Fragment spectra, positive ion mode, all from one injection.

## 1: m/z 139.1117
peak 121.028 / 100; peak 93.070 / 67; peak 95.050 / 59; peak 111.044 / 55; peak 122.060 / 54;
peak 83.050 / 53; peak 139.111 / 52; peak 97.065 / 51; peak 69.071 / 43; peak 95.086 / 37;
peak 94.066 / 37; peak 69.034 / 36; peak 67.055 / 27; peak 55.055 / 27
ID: Composition C9H15O+; not identified further. Retention time: 5 s.
Chance of each structure for C9H14O [M+H]+: 0.25 2,4-Nonadienal, CCCCC=CC=CC=O; 0.75 other

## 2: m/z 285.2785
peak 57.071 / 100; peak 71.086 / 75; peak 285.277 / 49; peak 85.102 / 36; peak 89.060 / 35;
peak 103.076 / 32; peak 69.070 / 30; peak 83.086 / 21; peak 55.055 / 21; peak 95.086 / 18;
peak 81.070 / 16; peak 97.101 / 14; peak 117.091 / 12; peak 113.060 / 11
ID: Fragment formulas: 71.086 C5H11+, 57.071 C4H9+. [M+H]+ of C18H36O2; a weak lead is stearic acid, CCCCCCCCCCCCCCCCCC(=O)O or something close to it. Class: Fatty Acyls. Retention time: 4 s.
Chance of each structure for C18H36O2 [M+H]+: 0.52 stearic acid, CCCCCCCCCCCCCCCCCC(=O)O; 0.06 ethyl hexadecanoate, CCCCCCCCCCCCCCCC(=O)OCC; 0.42 other

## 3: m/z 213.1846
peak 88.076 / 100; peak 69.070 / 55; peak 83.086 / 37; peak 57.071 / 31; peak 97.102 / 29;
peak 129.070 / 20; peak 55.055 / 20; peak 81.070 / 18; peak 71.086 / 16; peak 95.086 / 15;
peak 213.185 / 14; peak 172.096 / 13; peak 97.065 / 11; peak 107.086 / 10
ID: Composition C13H25O2+; not identified further. Retention time: 10 s.

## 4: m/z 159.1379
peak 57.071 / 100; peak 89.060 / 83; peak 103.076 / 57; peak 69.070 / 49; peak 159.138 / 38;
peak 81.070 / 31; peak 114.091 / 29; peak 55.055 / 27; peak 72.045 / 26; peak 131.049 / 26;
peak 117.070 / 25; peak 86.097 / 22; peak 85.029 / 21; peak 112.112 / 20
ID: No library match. No confident formula. Losses from the precursor: C4H8 to 103.076. By mass alone: 114.091 C6H12NO+, 103.076 C5H11O2+, 89.060 C4H9O2+, 69.070 C5H9+, 57.071 C4H9+. Retention time: 6 s.

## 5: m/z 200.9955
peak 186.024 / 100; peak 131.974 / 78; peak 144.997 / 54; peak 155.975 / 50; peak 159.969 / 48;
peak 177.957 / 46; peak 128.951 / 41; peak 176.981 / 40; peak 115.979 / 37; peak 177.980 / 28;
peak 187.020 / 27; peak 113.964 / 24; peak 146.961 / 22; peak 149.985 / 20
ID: Reads as inorganic or metal-containing ion. Retention time: 20 s.

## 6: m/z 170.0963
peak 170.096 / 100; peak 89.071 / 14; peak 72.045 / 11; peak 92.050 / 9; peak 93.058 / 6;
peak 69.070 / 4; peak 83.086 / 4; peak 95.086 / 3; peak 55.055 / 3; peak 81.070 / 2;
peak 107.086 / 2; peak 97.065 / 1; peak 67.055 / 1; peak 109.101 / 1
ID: Composition C12H12N+; not identified further. Retention time: 4 s.

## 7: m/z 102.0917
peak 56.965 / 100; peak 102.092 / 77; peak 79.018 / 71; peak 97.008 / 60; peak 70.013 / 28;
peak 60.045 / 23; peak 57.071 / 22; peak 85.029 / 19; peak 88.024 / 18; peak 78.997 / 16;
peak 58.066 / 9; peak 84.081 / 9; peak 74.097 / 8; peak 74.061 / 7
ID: Main product ions: 60.045 C2H6NO+, 57.071 C4H9+. Composition C5H12NO+; not identified further. Some main peaks are unassigned, so the spectrum may be mixed. Retention time: 16 s.

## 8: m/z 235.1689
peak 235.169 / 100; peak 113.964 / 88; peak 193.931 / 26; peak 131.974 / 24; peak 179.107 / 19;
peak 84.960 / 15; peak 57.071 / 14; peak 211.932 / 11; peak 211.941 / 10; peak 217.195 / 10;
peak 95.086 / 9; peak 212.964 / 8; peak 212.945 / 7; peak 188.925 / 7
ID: Best ion formula, uncertain: C15H23O2+. Retention time: 22 s.

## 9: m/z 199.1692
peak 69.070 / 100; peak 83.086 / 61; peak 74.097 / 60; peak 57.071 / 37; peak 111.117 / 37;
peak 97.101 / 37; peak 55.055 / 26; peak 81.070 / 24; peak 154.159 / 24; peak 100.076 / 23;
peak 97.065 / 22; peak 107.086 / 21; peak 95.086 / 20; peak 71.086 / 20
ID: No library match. No confident formula. By mass alone: 111.117 C8H15+, 97.101 C7H13+, 83.086 C6H11+, 69.070 C5H9+, 57.071 C4H9+. Retention time: 8 s.

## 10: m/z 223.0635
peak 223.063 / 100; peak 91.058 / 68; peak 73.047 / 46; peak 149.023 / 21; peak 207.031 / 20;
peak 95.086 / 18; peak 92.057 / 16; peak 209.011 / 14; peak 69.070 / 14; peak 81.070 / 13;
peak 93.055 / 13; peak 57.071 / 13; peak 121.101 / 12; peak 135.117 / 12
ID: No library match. No confident formula. By mass alone: 95.086 C7H11+, 93.055 C3H9O3+, 81.070 C6H9+, 69.070 C5H9+, 57.071 C4H9+. Retention time: 5 s.

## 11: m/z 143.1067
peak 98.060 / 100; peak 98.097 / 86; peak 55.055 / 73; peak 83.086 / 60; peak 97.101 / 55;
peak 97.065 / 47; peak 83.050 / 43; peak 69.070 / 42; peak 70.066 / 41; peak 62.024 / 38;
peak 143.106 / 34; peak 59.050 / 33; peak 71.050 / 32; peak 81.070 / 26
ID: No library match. No confident formula. Losses from the precursor: CH2O2 to 97.101, C2H6O to 97.065, C2H4O2 to 83.086. By mass alone: 98.097 C6H12N+, 98.060 C5H8NO+, 97.101 C7H13+, 83.086 C6H11+, 55.055 C4H7+. Retention time: 5 s.

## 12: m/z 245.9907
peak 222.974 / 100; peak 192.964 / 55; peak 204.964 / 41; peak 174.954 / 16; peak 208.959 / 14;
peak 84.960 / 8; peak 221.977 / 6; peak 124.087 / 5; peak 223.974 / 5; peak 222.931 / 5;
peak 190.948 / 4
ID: Reads as inorganic or metal-containing ion. Retention time: 21 s.

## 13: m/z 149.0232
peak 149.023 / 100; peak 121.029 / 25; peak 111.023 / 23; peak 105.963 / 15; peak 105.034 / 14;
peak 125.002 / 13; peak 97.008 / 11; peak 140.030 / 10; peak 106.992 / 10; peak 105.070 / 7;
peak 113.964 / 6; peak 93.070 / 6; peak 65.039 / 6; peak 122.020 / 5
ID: Assigned ions: 121.029 C7H5O2+, 105.034 C7H5O+. Composition C8H5O3+; not identified further. Retention time: 19 s.

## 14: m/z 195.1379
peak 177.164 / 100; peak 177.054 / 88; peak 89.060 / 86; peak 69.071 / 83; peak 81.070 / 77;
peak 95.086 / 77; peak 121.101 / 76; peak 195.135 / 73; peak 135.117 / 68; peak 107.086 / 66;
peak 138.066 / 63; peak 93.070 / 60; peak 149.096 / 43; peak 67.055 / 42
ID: Fragment formulas: 121.101 C9H13+, 95.086 C7H11+, 81.070 C6H9+, 69.071 C5H9+. Composition C12H19O2+; not identified further. Retention time: 12 s.
Chance of each structure for C12H18O2 [M+H]+: 0.06 C=C(C)C1CC=C(C)C(OC(C)=O)C1; 0.94 other

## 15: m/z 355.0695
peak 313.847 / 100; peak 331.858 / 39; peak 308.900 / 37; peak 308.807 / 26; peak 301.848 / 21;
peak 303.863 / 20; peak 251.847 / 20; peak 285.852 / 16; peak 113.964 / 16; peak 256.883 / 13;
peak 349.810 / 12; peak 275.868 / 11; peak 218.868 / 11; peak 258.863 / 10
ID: Reads as inorganic or metal-containing ion. Retention time: 13 s.

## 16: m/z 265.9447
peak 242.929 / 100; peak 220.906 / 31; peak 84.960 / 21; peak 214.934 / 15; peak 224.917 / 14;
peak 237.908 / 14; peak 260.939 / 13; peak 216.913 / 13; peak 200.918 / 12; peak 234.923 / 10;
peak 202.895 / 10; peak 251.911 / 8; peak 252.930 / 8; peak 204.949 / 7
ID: Reads as inorganic or metal-containing ion. Retention time: 20 s.

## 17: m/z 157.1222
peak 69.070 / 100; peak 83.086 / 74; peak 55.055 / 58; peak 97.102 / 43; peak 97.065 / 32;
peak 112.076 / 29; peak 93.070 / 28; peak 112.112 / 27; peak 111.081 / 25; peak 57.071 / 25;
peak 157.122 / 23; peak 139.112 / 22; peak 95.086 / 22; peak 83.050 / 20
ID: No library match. No confident formula. Losses from the precursor: H2O to 139.112, C2H6O to 111.081, C2H4O2 to 97.102. By mass alone: 97.102 C7H13+, 97.065 C6H9O+, 83.086 C6H11+, 69.070 C5H9+, 55.055 C4H7+. Retention time: 6 s.

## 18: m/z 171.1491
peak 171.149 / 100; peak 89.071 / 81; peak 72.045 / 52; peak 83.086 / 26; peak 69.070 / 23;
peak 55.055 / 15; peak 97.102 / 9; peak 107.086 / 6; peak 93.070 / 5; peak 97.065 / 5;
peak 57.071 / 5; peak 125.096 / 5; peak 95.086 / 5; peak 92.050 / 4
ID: [M+H]+ of C9H18N2O; a weak lead is 3-Cyclohexyl-1,1-dimethylurea, CN(C)C(=O)NC1CCCCC1 or something close to it. Retention time: 4 s.
Chance of each structure for C9H18N2O [M+H]+: 0.44 3-Cyclohexyl-1,1-dimethylurea, CN(C)C(=O)NC1CCCCC1; 0.56 other

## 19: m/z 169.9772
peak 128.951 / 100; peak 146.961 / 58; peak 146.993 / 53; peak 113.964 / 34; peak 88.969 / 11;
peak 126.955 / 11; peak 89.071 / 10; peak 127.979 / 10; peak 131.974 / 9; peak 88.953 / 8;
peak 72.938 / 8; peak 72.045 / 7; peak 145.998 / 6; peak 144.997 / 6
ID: Reads as inorganic or metal-containing ion. Retention time: 17 s.

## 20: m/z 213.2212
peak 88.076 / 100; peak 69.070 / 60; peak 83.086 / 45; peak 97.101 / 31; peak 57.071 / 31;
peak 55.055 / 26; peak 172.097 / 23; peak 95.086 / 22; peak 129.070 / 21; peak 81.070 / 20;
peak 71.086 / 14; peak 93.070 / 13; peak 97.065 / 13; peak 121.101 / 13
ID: C14H29O+; most likely C14H28O as [M+H]+. No structure assigned. Retention time: 12 s.

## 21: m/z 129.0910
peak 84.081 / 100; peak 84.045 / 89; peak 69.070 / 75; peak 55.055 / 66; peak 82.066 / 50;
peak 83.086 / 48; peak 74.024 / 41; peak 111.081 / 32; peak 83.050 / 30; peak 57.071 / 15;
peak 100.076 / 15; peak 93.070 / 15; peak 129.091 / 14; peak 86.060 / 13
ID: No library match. No confident formula. Losses from the precursor: H2O to 111.081, CH2O2 to 83.086, C2H6O to 83.050, C2H4O2 to 69.070. By mass alone: 84.081 C5H10N+, 84.045 C4H6NO+, 82.066 C5H8N+, 69.070 C5H9+, 55.055 C4H7+. Retention time: 8 s.

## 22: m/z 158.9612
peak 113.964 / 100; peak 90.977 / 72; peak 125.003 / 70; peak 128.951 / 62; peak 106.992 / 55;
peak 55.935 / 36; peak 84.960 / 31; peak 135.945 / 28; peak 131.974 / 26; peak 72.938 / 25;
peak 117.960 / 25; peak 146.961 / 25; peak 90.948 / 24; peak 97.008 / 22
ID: Reads as inorganic or metal-containing ion. Retention time: 15 s.

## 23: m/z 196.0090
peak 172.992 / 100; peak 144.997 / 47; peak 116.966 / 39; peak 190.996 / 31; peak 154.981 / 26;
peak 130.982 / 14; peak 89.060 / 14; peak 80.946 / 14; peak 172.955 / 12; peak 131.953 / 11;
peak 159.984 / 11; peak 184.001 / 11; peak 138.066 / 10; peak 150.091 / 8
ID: Reads as inorganic or metal-containing ion. This scan alone may not settle the call. Retention time: 20 s.

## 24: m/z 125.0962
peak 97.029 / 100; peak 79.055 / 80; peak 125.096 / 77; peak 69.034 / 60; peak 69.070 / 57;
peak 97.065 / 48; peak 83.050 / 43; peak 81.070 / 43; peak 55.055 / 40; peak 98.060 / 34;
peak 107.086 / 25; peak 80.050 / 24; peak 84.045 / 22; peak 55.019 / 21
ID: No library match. No confident formula. Losses from the precursor: C2H4 to 97.065, C3H6 to 83.050, C2H6O to 79.055, C4H8 to 69.034. By mass alone: 97.065 C6H9O+, 83.050 C5H7O+, 79.055 C6H7+, 69.070 C5H9+, 69.034 C4H5O+. Retention time: 5 s.

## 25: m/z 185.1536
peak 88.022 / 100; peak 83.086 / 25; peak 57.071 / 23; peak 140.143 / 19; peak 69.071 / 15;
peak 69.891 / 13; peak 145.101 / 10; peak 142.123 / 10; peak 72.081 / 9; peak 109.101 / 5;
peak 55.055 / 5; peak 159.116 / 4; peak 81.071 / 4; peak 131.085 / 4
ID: C11H21O2+; most likely C11H20O2 as [M+H]+. No structure assigned. Some main peaks are unassigned, so the spectrum may be mixed. Retention time: 7 s.

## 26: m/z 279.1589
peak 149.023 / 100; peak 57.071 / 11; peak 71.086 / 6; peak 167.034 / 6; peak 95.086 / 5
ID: [M+H]+ of C16H22O4; best candidate, uncertain: MEHP, CCCCC(CC)COC(=O)c1ccccc1C(=O)O. Class: Benzene and substituted derivatives. Retention time: 6 s.
Chance of each structure for C16H22O4 [M+H]+: 0.65 MEHP, CCCCC(CC)COC(=O)c1ccccc1C(=O)O; 0.04 Octyl hydrogen phthalate, CCCCCCCCOC(=O)c1ccccc1C(=O)O; 0.31 other

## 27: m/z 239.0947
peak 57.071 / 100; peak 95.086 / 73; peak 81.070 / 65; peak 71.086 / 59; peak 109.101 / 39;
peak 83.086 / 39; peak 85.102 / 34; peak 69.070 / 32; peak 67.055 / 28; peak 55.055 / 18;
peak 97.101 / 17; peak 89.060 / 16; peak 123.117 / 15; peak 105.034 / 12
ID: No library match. Tentative formulas, best first: C9H19O5S+ (score 0.88, explains 98%). Top candidate: [M+H]+ of C9H18O5S. By mass alone: 109.101 C8H13+, 95.086 C7H11+, 81.070 C6H9+, 71.086 C5H11+, 57.071 C4H9+. Retention time: 11 s.

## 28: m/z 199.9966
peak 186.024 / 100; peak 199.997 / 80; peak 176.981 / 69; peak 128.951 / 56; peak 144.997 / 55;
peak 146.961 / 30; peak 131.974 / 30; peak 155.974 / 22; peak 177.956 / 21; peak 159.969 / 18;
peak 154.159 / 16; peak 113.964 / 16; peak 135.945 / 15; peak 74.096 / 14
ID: Reads as inorganic or metal-containing ion. Retention time: 21 s.

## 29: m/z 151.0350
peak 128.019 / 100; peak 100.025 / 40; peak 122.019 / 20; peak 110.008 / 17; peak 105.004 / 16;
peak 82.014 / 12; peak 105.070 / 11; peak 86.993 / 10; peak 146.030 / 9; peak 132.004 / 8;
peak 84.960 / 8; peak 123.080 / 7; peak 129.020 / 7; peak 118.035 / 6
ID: Likely magnesium adduct ion: MgC5H7N2O2+. Retention time: 16 s.

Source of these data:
Mass spectrometer: Q Exactive
Run type: standard
Method: C18 positive ESI Q Exactive Plus
Study: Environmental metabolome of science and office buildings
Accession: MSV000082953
